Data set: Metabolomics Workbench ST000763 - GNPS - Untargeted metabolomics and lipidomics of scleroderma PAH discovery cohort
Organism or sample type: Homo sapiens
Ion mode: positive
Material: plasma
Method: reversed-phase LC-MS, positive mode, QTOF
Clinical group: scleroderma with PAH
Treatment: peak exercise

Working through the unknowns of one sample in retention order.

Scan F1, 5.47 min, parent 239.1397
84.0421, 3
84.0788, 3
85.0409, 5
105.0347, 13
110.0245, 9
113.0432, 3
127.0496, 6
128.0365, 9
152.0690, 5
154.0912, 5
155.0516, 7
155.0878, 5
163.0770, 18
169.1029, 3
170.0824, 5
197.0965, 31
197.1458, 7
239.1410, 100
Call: Low-mass fragments fit 127.0496 C5H7N2O2+, 110.0245 C5H4NO2+. No formula scored well. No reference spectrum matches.

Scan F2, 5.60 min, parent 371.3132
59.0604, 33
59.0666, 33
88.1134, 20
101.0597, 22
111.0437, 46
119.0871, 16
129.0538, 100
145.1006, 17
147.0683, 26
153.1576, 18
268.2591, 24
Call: Best ion formula, uncertain: C22H43O4+. A better scan would help confirm this.
Annotated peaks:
145.1006: C11H13+
129.0538: C6H9O3+
111.0437: C6H7O2+
101.0597: C5H9O2+
Candidates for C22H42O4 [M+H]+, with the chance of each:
25% Di(2-ethylhexyl) adipate, CCCCC(CC)COC(=O)CCCCC(=O)OCC(CC)CCCC
12% Dioctyl adipate, CCCCCCCCOC(=O)CCCCC(=O)OCCCCCCCC
63% other

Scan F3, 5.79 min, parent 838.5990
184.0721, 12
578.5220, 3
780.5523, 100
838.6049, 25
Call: Best ion formula, uncertain: C47H85NO9P+. This ion alone may not settle the call.
Annotated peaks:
838.6049: C47H85NO9P+ precursor
780.5523: C44H79NO8P+ (loss of C3H6O)
184.0721: C5H15NO4P+

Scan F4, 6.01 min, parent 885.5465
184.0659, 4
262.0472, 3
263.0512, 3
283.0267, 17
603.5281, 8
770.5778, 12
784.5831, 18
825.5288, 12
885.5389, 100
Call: Best ion formula, uncertain: C45H83NaO13P+. A better scan would help confirm this.

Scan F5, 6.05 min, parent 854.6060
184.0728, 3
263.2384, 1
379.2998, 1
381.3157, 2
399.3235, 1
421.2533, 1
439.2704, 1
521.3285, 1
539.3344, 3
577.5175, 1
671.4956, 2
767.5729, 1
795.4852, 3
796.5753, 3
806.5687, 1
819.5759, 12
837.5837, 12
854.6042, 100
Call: Precursor loses NH3 to 837.5837. No formula scored well. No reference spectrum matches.

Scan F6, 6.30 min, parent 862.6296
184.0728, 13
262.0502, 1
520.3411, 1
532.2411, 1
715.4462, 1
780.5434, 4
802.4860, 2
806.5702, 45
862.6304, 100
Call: Best ion formula, uncertain: C50H89NO8P+.
Annotated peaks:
862.6304: C50H89NO8P+ precursor
806.5702: C46H81NO8P+ (loss of C4H8)
184.0728: C5H15NO4P+

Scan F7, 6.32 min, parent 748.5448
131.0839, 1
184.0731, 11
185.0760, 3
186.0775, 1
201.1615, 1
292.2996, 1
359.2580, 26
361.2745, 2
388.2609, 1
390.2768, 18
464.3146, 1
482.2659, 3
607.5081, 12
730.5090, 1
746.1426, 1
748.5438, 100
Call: Best ion formula, uncertain: C40H79NO9P+.
Annotated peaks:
748.5438: C40H79NO9P+ precursor
361.2745: C23H37O3+
359.2580: C23H35O3+
184.0731: C5H15NO4P+

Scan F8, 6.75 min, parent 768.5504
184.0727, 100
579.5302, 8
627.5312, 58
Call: Best ion formula, uncertain: C43H79NO8P+.
Annotated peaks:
627.5312: C41H71O4+
184.0727: C5H15NO4P+
